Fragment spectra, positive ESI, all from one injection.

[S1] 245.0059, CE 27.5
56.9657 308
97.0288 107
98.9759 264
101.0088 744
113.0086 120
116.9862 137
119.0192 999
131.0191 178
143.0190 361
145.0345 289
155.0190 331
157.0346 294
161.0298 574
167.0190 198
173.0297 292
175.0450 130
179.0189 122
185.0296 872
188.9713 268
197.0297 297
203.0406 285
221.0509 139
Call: No confident formula. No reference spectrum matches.

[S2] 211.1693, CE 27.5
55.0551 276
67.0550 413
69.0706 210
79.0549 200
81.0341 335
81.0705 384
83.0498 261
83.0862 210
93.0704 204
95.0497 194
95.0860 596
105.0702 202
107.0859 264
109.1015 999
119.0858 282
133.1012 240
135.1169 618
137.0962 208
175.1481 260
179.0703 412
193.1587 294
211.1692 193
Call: Likely formula C13H22O2 ([M+H]+, ion C13H23O2+). (p = 0.80).
Annotated peaks: 55.0551 = C4H7+; 67.0550 = C5H7+; 69.0706 = C5H9+; 79.0549 = C6H7+; 81.0341 = C5H5O+; 81.0705 = C6H9+; 83.0498 = C5H7O+; 83.0862 = C6H11+; 93.0704 = C7H9+; 95.0497 = C6H7O+; 95.0860 = C7H11+; 105.0702 = C8H9+; 107.0859 = C8H11+; 109.1015 = C8H13+; 133.1012 = C10H13+ (loss of C3H10O2); 135.1169 = C10H15+ (loss of C3H8O2); 137.0962 = C9H13O+ (loss of C4H10O); 175.1481 = C13H19+ (loss of 2 H2O); 193.1587 = C13H21O+ (loss of H2O); 211.1692 = C13H23O2+ precursor

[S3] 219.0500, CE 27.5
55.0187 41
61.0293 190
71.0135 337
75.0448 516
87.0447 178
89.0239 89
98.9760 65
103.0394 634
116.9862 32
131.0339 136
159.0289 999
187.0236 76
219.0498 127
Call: Likely formula C8H10O7 ([M+H]+, ion C8H11O7+). (p = 0.75).
Annotated peaks: 55.0187 = C3H3O+; 61.0293 = C2H5O2+; 71.0135 = C3H3O2+; 75.0448 = C3H7O2+; 87.0447 = C4H7O2+; 89.0239 = C3H5O3+; 103.0394 = C4H7O3+; 131.0339 = C5H7O4+ (loss of C3H4O3); 159.0289 = C6H7O5+ (loss of C2H4O2); 187.0236 = C7H7O6+ (loss of CH4O); 219.0498 = C8H11O7+ precursor

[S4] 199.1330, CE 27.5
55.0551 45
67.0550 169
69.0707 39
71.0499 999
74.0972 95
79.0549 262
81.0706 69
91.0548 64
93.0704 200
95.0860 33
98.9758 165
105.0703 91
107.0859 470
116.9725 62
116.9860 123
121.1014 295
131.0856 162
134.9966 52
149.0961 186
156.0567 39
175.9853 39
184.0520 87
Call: Likely formula C11H18O3 ([M+H]+, ion C11H19O3+). (p = 0.84).
Annotated peaks: 55.0551 = C4H7+; 67.0550 = C5H7+; 71.0499 = C4H7O+; 79.0549 = C6H7+; 81.0706 = C6H9+; 91.0548 = C7H7+; 93.0704 = C7H9+; 105.0703 = C8H9+ (loss of C3H10O3); 107.0859 = C8H11+ (loss of C3H8O3); 121.1014 = C9H13+ (loss of C2H6O3); 131.0856 = C10H11+ (loss of CH8O3); 149.0961 = C10H13O+ (loss of CH6O2)

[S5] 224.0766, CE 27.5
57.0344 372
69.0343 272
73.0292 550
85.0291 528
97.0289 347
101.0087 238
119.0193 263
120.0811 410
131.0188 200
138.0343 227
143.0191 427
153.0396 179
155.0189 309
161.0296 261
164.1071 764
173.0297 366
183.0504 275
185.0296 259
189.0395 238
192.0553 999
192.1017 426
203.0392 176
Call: Tentative composition C7H14NO7+. The call may need more than this one scan.

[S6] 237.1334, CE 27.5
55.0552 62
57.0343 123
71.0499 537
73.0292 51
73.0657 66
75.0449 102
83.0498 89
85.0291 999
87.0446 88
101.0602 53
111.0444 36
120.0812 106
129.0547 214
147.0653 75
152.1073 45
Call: Low-mass fragments fit 147.0653 C6H11O4+, 120.0812 C8H10N+, 101.0602 C5H9O2+, 87.0446 C4H7O2+. No confident formula. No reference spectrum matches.

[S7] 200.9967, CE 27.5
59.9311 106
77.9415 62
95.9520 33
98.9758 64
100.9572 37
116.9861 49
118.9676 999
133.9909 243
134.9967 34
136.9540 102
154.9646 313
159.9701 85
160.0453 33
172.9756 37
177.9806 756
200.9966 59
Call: Likely inorganic or metal-containing ion. (p = 0.80).

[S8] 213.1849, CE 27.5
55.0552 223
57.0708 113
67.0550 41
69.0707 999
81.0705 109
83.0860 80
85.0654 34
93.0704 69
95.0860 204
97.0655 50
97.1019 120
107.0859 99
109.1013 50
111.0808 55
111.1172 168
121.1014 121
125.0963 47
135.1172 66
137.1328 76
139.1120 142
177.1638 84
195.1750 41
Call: Likely formula C13H24O2 ([M+H]+, ion C13H25O2+). (p = 0.89).
Annotated peaks: 55.0552 = C4H7+; 57.0708 = C4H9+; 67.0550 = C5H7+; 69.0707 = C5H9+; 81.0705 = C6H9+; 83.0860 = C6H11+; 93.0704 = C7H9+; 95.0860 = C7H11+; 97.0655 = C6H9O+; 97.1019 = C7H13+; 107.0859 = C8H11+; 109.1013 = C8H13+; 111.0808 = C7H11O+; 111.1172 = C8H15+; 125.0963 = C8H13O+ (loss of C5H12O); 135.1172 = C10H15+ (loss of C3H10O2); 137.1328 = C10H17+ (loss of C3H8O2); 139.1120 = C9H15O+ (loss of C4H10O); 177.1638 = C13H21+ (loss of 2 H2O); 195.1750 = C13H23O+ (loss of H2O)

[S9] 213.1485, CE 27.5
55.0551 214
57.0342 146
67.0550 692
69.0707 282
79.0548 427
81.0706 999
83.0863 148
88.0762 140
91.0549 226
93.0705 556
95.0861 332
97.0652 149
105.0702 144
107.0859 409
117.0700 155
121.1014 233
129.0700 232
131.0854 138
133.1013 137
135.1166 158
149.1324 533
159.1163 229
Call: Neutral losses: 3 H2O to 159.1163, CH2O2 + H2O to 149.1324. Low-mass fragments fit 149.1324 C11H17+, 135.1166 C10H15+, 121.1014 C9H13+, 107.0859 C8H11+, 97.0652 C6H9O+, 95.0861 C7H11+, 93.0705 C7H9+, 79.0548 C6H7+. No confident formula. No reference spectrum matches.

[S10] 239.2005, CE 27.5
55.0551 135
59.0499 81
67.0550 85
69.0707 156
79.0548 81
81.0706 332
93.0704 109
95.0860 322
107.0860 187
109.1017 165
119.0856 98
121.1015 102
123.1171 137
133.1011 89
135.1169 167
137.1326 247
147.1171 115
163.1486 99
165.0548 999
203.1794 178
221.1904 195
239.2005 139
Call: Likely formula C15H26O2 ([M+H]+, ion C15H27O2+). (p = 0.82).
Possible structures for C15H26O2 [M+H]+ (probability): Geranyl 3-methylbutanoate, CC(C)=CCCC(C)=CCOC(=O)CC(C)C 0.16; something else 0.84
Annotated peaks: 55.0551 = C4H7+; 59.0499 = C3H7O+; 67.0550 = C5H7+; 69.0707 = C5H9+; 79.0548 = C6H7+; 81.0706 = C6H9+; 93.0704 = C7H9+; 95.0860 = C7H11+; 107.0860 = C8H11+; 109.1017 = C8H13+; 119.0856 = C9H11+; 121.1015 = C9H13+; 123.1171 = C9H15+; 135.1169 = C10H15+; 137.1326 = C10H17+; 163.1486 = C12H19+ (loss of C3H8O2); 203.1794 = C15H23+ (loss of 2 H2O); 221.1904 = C15H25O+ (loss of H2O); 239.2005 = C15H27O2+ precursor

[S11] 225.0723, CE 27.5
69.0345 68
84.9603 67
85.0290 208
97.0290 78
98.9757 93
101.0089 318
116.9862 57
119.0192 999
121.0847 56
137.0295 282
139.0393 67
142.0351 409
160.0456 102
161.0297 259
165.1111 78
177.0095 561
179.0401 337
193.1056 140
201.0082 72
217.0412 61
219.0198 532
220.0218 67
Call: Low-mass fragments fit 97.0290 C5H5O2+, 85.0290 C4H5O2+. No confident formula. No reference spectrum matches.

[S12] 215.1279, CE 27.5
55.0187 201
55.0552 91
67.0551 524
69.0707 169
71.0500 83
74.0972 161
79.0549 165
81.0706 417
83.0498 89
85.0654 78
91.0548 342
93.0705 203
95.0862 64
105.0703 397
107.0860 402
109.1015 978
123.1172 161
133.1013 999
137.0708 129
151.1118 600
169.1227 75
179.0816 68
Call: Likely formula C11H18O4 ([M+H]+, ion C11H19O4+). (p = 0.84).
Annotated peaks: 55.0187 = C3H3O+; 55.0552 = C4H7+; 67.0551 = C5H7+; 69.0707 = C5H9+; 71.0500 = C4H7O+; 79.0549 = C6H7+; 81.0706 = C6H9+; 83.0498 = C5H7O+; 85.0654 = C5H9O+; 91.0548 = C7H7+; 93.0705 = C7H9+; 95.0862 = C7H11+; 105.0703 = C8H9+; 107.0860 = C8H11+; 109.1015 = C8H13+; 123.1172 = C9H15+ (loss of C2H4O4); 133.1013 = C10H13+ (loss of CH6O4); 151.1118 = C10H15O+ (loss of CH2O2 + H2O); 169.1227 = C10H17O2+ (loss of CH2O2)

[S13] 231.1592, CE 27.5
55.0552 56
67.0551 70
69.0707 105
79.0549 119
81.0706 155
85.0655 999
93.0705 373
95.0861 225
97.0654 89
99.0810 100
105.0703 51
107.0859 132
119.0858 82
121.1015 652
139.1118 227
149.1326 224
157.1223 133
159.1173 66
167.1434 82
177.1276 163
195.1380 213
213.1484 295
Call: Likely formula C12H22O4 ([M+H]+, ion C12H23O4+). (p = 0.85).
Annotated peaks: 55.0552 = C4H7+; 67.0551 = C5H7+; 69.0707 = C5H9+; 79.0549 = C6H7+; 81.0706 = C6H9+; 85.0655 = C5H9O+; 93.0705 = C7H9+; 95.0861 = C7H11+; 97.0654 = C6H9O+; 99.0810 = C6H11O+; 105.0703 = C8H9+; 107.0859 = C8H11+; 119.0858 = C9H11+; 121.1015 = C9H13+; 139.1118 = C9H15O+ (loss of C3H8O3); 149.1326 = C11H17+ (loss of CH6O4); 157.1223 = C9H17O2+ (loss of C3H6O2); 159.1173 = C12H15+ (loss of H8O4); 167.1434 = C11H19O+ (loss of CH2O2 + H2O); 177.1276 = C12H17O+ (loss of 3 H2O); 195.1380 = C12H19O2+ (loss of 2 H2O); 213.1484 = C12H21O3+ (loss of H2O)

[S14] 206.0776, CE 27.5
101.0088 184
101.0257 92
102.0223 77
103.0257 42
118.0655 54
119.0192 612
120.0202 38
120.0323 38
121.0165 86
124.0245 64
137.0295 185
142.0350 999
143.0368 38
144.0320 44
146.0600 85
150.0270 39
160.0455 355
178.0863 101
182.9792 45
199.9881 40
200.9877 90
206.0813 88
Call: Reads as magnesium adduct ion (MgC8H12N3O2+). (p = 0.63).

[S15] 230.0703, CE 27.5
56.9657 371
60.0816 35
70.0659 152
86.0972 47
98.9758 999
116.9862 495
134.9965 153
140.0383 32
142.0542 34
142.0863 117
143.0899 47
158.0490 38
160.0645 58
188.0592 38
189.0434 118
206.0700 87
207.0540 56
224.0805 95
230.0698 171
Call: Reads as calcium adduct ion (CaC8H16NO4+). (p = 0.50).

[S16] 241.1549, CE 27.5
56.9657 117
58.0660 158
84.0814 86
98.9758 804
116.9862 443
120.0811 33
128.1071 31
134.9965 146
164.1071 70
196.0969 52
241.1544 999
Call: Tentative composition C12H21N2O3+. The call may need more than this one scan. Some main peaks are unassigned, so the spectrum may be mixed.

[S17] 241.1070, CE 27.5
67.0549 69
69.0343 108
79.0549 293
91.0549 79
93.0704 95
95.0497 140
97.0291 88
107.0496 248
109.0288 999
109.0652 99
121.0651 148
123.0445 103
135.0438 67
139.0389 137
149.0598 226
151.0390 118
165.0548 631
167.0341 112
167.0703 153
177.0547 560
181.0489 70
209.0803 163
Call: Likely formula C12H16O5 ([M+H]+, ion C12H17O5+). (p = 0.86).
Possible structures for C12H16O5 [M+H]+ (probability): COC(=O)C1=COC(OC)C2C(C)C(=O)CC12 0.11; COC(=O)C1=COC(C)C(C=O)C1CC(C)=O 0.06; COC(=O)C1=COC(OC)C2C(C=O)CCC12 0.04; something else 0.79
Annotated peaks: 67.0549 = C5H7+; 69.0343 = C4H5O+; 79.0549 = C6H7+; 91.0549 = C7H7+; 93.0704 = C7H9+; 95.0497 = C6H7O+; 97.0291 = C5H5O2+; 107.0496 = C7H7O+; 109.0288 = C6H5O2+; 109.0652 = C7H9O+; 121.0651 = C8H9O+; 123.0445 = C7H7O2+; 135.0438 = C8H7O2+; 139.0389 = C7H7O3+; 149.0598 = C9H9O2+ (loss of C3H8O3); 151.0390 = C8H7O3+ (loss of C4H10O2); 165.0548 = C9H9O3+ (loss of C3H8O2); 167.0341 = C8H7O4+ (loss of C4H10O); 167.0703 = C9H11O3+ (loss of C3H6O2); 177.0547 = C10H9O3+ (loss of C2H8O2); 181.0489 = C9H9O4+ (loss of C3H8O); 209.0803 = C11H13O4+ (loss of CH4O)

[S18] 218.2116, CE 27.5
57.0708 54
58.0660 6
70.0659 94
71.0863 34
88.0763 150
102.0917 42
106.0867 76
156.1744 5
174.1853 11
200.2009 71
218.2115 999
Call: [M+H]+ of C12H27NO2; best candidate, uncertain: 2-[2-hydroxyethyl(octyl)amino]ethanol, CCCCCCCCN(CCO)CCO. Likely class: Organonitrogen compounds. (p = 0.60).
Possible structures (probability): 2-[2-hydroxyethyl(octyl)amino]ethanol, CCCCCCCCN(CCO)CCO as [M+H]+ 0.60; Dodecanoic acid, CCCCCCCCCCCC(=O)O as [M+NH4]+ 0.07; something else 0.33
Annotated peaks: 57.0708 = C4H9+; 58.0660 = C3H8N+; 70.0659 = C4H8N+; 71.0863 = C5H11+; 88.0763 = C4H10NO+; 102.0917 = C5H12NO+; 106.0867 = C4H12NO2+; 174.1853 = C10H24NO+ (loss of C2H4O); 200.2009 = C12H26NO+ (loss of H2O); 218.2115 = C12H28NO2+ precursor

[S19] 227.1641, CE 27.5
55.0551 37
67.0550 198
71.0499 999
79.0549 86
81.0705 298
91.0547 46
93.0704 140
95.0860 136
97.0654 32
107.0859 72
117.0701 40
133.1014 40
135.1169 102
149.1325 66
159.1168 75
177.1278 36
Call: A weak lead: FA 12:2;O methyl ester, C13H22O3, [M+H]+. (p = 0.59).
Annotated peaks: 67.0550 = C5H7+; 71.0499 = C4H7O+; 79.0549 = C6H7+; 81.0705 = C6H9+; 91.0547 = C7H7+; 93.0704 = C7H9+; 95.0860 = C7H11+; 107.0859 = C8H11+; 117.0701 = C9H9+; 133.1014 = C10H13+ (loss of C3H10O3); 135.1169 = C10H15+ (loss of C3H8O3); 149.1325 = C11H17+ (loss of C2H6O3); 159.1168 = C12H15+ (loss of CH8O3)

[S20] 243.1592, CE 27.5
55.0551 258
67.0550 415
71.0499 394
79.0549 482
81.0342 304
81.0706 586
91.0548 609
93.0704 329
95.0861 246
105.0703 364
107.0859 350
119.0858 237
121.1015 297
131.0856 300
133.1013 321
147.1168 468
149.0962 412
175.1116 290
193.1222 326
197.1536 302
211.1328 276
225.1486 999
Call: Likely formula C13H22O4 ([M+H]+, ion C13H23O4+). (p = 0.79).
Annotated peaks: 55.0551 = C4H7+; 67.0550 = C5H7+; 71.0499 = C4H7O+; 79.0549 = C6H7+; 81.0342 = C5H5O+; 81.0706 = C6H9+; 91.0548 = C7H7+; 93.0704 = C7H9+; 95.0861 = C7H11+; 105.0703 = C8H9+; 107.0859 = C8H11+; 119.0858 = C9H11+; 121.1015 = C9H13+; 131.0856 = C10H11+; 133.1013 = C10H13+; 147.1168 = C11H15+ (loss of C2H8O4); 149.0962 = C10H13O+ (loss of C3H10O3); 175.1116 = C12H15O+ (loss of CH8O3); 193.1222 = C12H17O2+ (loss of CH6O2); 197.1536 = C12H21O2+ (loss of CH2O2); 211.1328 = C12H19O3+ (loss of CH4O); 225.1486 = C13H21O3+ (loss of H2O)

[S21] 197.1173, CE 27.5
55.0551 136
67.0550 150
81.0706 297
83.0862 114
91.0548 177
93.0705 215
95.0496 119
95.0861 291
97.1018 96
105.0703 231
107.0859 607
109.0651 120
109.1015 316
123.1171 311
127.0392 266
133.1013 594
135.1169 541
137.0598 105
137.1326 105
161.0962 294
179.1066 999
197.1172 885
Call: Likely Loliolide, CC1(C)CC(O)CC2(C)OC(=O)C=C12 (C11H16O3, [M+H]+). Likely class: Benzofurans. (p = 0.81).
Possible structures for C11H16O3 [M+H]+ (probability): Loliolide, CC1(C)CC(O)CC2(C)OC(=O)C=C12 0.81; something else 0.19
Annotated peaks: 55.0551 = C4H7+; 67.0550 = C5H7+; 81.0706 = C6H9+; 83.0862 = C6H11+; 91.0548 = C7H7+; 93.0705 = C7H9+; 95.0496 = C6H7O+; 95.0861 = C7H11+; 97.1018 = C7H13+; 105.0703 = C8H9+ (loss of C3H8O3); 107.0859 = C8H11+ (loss of C3H6O3); 109.0651 = C7H9O+ (loss of C4H8O2); 109.1015 = C8H13+ (loss of C3H4O3); 123.1171 = C9H15+ (loss of C2H2O3); 127.0392 = C6H7O3+ (loss of C5H10); 133.1013 = C10H13+ (loss of CH2O2 + H2O); 135.1169 = C10H15+ (loss of CH2O3); 137.0598 = C8H9O2+ (loss of C3H8O); 161.0962 = C11H13O+ (loss of 2 H2O); 179.1066 = C11H15O2+ (loss of H2O); 197.1172 = C11H17O3+ precursor

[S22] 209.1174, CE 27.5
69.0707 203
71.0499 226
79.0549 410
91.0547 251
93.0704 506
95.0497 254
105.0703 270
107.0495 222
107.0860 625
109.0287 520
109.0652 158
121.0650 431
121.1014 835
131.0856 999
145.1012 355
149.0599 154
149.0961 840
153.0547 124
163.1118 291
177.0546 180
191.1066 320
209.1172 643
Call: Tentatively 12-hydroxyjasmonic acid, O=C(O)CC1CCC(=O)C1CC=CCCO or a related isomer (C12H18O4, [M+H-H2O]+). (p = 0.63).
Possible structures for C12H18O4 [M+H-H2O]+ (probability): 12-hydroxyjasmonic acid, O=C(O)CC1CCC(=O)C1CC=CCCO 0.22; 4'-hydroxyjasmonic acid, CC(O)C=CCC1C(=O)CCC1CC(=O)O 0.06; something else 0.72
Annotated peaks: 69.0707 = C5H9+; 71.0499 = C4H7O+; 79.0549 = C6H7+; 91.0547 = C7H7+; 93.0704 = C7H9+; 95.0497 = C6H7O+; 105.0703 = C8H9+; 107.0495 = C7H7O+; 107.0860 = C8H11+; 109.0287 = C6H5O2+; 109.0652 = C7H9O+; 121.0650 = C8H9O+ (loss of C4H8O2); 121.1014 = C9H13+ (loss of C3H4O3); 131.0856 = C10H11+ (loss of C2H6O3); 145.1012 = C11H13+ (loss of CH2O2 + H2O); 149.0599 = C9H9O2+ (loss of C3H8O); 149.0961 = C10H13O+ (loss of C2H4O2); 153.0547 = C8H9O3+ (loss of C4H8); 163.1118 = C11H15O+ (loss of CH2O2); 191.1066 = C12H15O2+ (loss of H2O); 209.1172 = C12H17O3+ precursor
